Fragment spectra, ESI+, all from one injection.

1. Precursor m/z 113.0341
53.0024:26[C3HO+ (CH4N2O lost)] 67.0541:69 69.0333:560 70.0286:388[C3H4NO+ (HNCO lost)] 70.0650:20 71.0489:20 95.0236:30[C4H3N2O+ (H2O lost)] 95.0488:23 96.0077:248[C4H2NO2+ (NH3 lost)] 113.0341:999[C4H5N2O2+ (precursor)]
Assignment: Ion formula C4H5N2O2+; adduct and structure open. Likely class: Diazines. (p = 1.00). Eluted at 111 s.

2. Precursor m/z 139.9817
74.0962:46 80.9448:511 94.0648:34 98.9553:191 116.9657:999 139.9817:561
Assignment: Likely inorganic or metal-containing ion. (p = 0.80). Eluted at 107 s.

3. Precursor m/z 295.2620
55.0544:723[C4H7+] 67.0541:701[C5H7+] 69.0697:830[C5H9+] 81.0697:999[C6H9+] 83.0853:615[C6H11+] 95.0853:900[C7H11+] 97.1008:581[C7H13+] 109.1009:609[C8H13+] 245.2256:842[C18H29+ (CH6O2 lost)] 263.2362:725[C18H31O+ (CH4O lost)]
Assignment: A weak lead: FA 18:1;O methyl ester, C19H36O3, [M+H-H2O]+. (p = 0.66). Eluted at 108 s.

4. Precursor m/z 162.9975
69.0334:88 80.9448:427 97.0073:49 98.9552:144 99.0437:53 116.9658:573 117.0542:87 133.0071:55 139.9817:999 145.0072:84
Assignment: Likely inorganic or metal-containing ion. This scan alone may not settle the call. (p = 0.78). Eluted at 109 s.

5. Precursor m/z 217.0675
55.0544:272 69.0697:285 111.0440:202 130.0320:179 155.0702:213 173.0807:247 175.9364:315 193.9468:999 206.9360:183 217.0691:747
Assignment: Best ion formula, uncertain: C7H14NaO6+. This spectrum alone may not be enough to confirm it. Eluted at 110 s.

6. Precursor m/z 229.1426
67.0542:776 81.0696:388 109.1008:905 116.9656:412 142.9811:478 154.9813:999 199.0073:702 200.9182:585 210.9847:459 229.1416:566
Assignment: Ion formula C12H21O4+; adduct and structure open. This ion alone may not settle the call. Much of the strong signal is not assigned to this ion. Eluted at 112 s.

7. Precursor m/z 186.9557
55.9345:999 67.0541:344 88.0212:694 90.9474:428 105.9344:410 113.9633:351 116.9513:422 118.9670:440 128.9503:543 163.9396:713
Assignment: Likely inorganic or metal-containing ion. (p = 0.80). Eluted at 112 s.

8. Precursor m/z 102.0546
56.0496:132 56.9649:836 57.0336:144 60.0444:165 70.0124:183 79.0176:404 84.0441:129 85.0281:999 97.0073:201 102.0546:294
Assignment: Best ion formula, uncertain: C4H8NO2+. Eluted at 111 s.

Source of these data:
Instrument: Q Exactive
Study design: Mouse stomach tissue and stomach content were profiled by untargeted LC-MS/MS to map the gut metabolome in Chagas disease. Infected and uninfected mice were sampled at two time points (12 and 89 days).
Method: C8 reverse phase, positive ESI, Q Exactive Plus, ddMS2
Run type: blank
Project: Mice GIMap Stomach Positive
